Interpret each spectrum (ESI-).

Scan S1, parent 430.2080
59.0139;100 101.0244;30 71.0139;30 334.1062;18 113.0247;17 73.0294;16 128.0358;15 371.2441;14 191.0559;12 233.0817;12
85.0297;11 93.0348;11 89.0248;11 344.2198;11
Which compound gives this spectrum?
Fragment formulas: 101.0244 C4H5O3-, 59.0139 C2H3O2-. Ion formula probably C20H32NO9-. CE 27.5.

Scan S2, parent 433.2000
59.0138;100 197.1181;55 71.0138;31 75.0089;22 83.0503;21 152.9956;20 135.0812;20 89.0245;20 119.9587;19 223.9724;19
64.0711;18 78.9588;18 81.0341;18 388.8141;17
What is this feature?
Fragments with one fitting formula: 75.0089 C2H3O3-, 71.0138 C3H3O2-, 59.0138 C2H3O2-. No confident formula. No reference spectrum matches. CE 27.5.

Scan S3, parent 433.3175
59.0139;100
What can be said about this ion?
Fragments with one fitting formula: 59.0139 C2H3O2-. Ranked ion formulas (unconfirmed): C23H45O7- 0.80. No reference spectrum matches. CE 27.5.

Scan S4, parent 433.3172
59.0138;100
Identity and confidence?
Fragments with one fitting formula: 59.0138 C2H3O2-. Ranked ion formulas (unconfirmed): C23H45O7- 0.79. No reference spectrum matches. CE 27.5.

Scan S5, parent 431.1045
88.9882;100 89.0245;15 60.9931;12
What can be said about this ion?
Ranked ion formulas (unconfirmed): C14H23O15- 0.84. If C14H23O15-: main product ions: 89.0245 C3H5O3-, 88.9882 C2HO4-, 60.9931 CHO3-. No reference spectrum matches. CE 27.5.

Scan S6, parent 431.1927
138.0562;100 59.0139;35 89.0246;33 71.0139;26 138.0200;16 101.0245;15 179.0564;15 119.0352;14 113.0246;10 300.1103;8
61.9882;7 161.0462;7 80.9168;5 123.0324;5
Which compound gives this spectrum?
Main product ions: 101.0245 C4H5O3-, 89.0246 C3H5O3-, 71.0139 C3H3O2-, 59.0139 C2H3O2-. Composition C20H31O10-; not identified further. CE 27.5.

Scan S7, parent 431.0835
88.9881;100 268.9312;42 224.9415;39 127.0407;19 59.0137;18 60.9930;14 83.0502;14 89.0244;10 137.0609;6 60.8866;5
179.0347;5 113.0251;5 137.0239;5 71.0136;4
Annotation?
Fragments with one fitting formula: 127.0407 C6H7O3-, 83.0502 C5H7O-, 59.0137 C2H3O2-. No confident formula. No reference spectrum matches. CE 27.5.

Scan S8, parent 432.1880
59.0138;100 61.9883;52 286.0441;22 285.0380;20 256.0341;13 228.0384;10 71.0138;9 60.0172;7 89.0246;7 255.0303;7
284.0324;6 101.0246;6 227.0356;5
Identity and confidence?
Fragments with one fitting formula: 89.0246 C3H5O3-, 71.0138 C3H3O2-, 59.0138 C2H3O2-. No confident formula. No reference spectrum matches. CE 27.5.

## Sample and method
Study organism: Lygodium japonicum
Acquired on: Q Exactive
Title: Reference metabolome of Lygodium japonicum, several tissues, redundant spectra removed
